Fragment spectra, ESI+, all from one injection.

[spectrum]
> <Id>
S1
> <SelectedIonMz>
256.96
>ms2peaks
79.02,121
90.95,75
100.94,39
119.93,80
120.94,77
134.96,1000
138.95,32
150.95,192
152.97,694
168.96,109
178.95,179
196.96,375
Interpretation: Likely inorganic or metal-containing ion. (p = 0.80). It comes off at 0.6 min.

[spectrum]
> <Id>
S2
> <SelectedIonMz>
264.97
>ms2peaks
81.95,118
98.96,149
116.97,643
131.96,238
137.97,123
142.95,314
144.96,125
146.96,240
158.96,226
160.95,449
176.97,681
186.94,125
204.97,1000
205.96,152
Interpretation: Likely inorganic or metal-containing ion. This scan alone may not settle the call. (p = 0.65). It comes off at 0.7 min.

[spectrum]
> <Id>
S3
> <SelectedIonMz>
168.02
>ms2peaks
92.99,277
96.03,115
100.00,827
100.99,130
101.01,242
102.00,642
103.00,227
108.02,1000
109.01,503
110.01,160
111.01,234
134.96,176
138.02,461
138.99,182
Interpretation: Probably not a sample metabolite as such: magnesium adduct ion, MgC5H8N2OS+. (p = 0.67). It comes off at 1.0 min.

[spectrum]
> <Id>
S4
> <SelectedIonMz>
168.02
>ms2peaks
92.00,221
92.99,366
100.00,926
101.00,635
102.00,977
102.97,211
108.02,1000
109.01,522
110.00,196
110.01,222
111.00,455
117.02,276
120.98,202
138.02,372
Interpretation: Probably not a sample metabolite as such: calcium adduct ion, CaC5H8N2O2+. (p = 0.63). It comes off at 1.6 min.

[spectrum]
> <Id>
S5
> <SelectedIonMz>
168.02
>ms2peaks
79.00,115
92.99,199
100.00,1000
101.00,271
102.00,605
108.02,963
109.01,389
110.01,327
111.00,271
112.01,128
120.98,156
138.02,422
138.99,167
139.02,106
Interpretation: Probably not a sample metabolite as such: calcium adduct ion, CaC5H8N2O2+. (p = 0.63). It comes off at 2.7 min.

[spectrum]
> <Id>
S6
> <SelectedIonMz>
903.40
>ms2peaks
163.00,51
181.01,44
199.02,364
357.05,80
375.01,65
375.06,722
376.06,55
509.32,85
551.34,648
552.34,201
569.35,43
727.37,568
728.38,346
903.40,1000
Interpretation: Likely 22-Acetoxyglycyrrhizin, CC(=O)OC1CC(C)(C(=O)O)CC2C3=CC(=O)C4C5(C)CCC(OC6OC(C(=O)O)C(O)C(O)C6OC6OC(C(=O)O)C(O)C(O)C6O)C(C)(C)C5CCC4(C)C3(C)CCC12C or a close isomer (C44H64O18, [M+Na]+). (p = 0.82). It comes off at 2.9 min.
Candidates for C44H64O18 [M+Na]+, with the chance of each: 22-Acetoxyglycyrrhizin, CC(=O)OC1CC(C)(C(=O)O)CC2C3=CC(=O)C4C5(C)CCC(OC6OC(C(=O)O)C(O)C(O)C6OC6OC(C(=O)O)C(O)C(O)C6O)C(C)(C)C5CCC4(C)C3(C)CCC12C: 0.82 | something else: 0.18

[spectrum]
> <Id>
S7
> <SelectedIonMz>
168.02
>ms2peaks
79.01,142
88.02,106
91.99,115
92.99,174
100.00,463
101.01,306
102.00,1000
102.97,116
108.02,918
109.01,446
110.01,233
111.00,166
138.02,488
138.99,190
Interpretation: Probably not a sample metabolite as such: magnesium adduct ion, MgC5H8N2OS+. (p = 0.67). It comes off at 3.1 min.

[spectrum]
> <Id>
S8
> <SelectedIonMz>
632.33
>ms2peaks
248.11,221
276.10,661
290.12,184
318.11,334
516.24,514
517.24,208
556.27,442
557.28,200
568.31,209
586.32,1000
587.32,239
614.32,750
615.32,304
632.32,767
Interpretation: Likely formula C37H45NO8 ([M+H]+, ion C37H46NO8+). (p = 0.82). It comes off at 3.5 min.

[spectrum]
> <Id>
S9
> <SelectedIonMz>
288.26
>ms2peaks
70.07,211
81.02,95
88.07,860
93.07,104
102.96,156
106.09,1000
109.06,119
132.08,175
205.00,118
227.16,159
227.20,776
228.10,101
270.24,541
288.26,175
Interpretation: Tentatively Lauryl diethanolamide, CCCCCCCCCCCC(=O)N(CCO)CCO or a related isomer (C16H33NO3, [M+H]+). (p = 0.58). It comes off at 3.6 min.
Candidates for C16H33NO3 [M+H]+, with the chance of each: Lauryl diethanolamide, CCCCCCCCCCCC(=O)N(CCO)CCO: 0.58 | something else: 0.42

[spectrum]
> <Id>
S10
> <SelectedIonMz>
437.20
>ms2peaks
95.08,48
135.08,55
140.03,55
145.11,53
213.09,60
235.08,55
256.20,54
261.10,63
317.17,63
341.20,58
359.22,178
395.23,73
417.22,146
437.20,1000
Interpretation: Tentative composition C24H30NaO6+. This ion alone may not settle the call. It comes off at 3.6 min.

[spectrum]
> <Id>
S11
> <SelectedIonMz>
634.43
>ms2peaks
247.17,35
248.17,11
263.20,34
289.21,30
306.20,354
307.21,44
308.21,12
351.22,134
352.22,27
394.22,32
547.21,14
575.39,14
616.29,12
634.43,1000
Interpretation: Tentative composition C37H61O8+. The selected precursor is its M+1 isotope peak. (p = 0.53). It comes off at 3.8 min.

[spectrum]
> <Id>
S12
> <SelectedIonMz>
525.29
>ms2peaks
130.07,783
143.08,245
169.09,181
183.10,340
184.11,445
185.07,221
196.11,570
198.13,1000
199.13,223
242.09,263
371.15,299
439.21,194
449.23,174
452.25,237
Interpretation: Tentative composition C32H37N4O3+. This scan alone may not settle the call. (p = 0.65). It comes off at 3.9 min.

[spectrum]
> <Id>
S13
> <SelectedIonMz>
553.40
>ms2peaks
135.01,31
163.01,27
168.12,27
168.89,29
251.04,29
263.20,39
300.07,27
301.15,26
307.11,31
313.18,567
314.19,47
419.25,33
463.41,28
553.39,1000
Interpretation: Tentative composition C30H58NaO5S+. This scan alone may not settle the call. (p = 0.57). It comes off at 5.8 min.
Candidates for C30H58O5S [M+Na]+, with the chance of each: Didodecyl 3,3'-sulphinylbispropionate, CCCCCCCCCCCCOC(=O)CC[S+]([O-])CCC(=O)OCCCCCCCCCCCC: 0.20 | something else: 0.80

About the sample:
MS platform: Maxis II HD Bruker q-TOF
Run type: standard
Study: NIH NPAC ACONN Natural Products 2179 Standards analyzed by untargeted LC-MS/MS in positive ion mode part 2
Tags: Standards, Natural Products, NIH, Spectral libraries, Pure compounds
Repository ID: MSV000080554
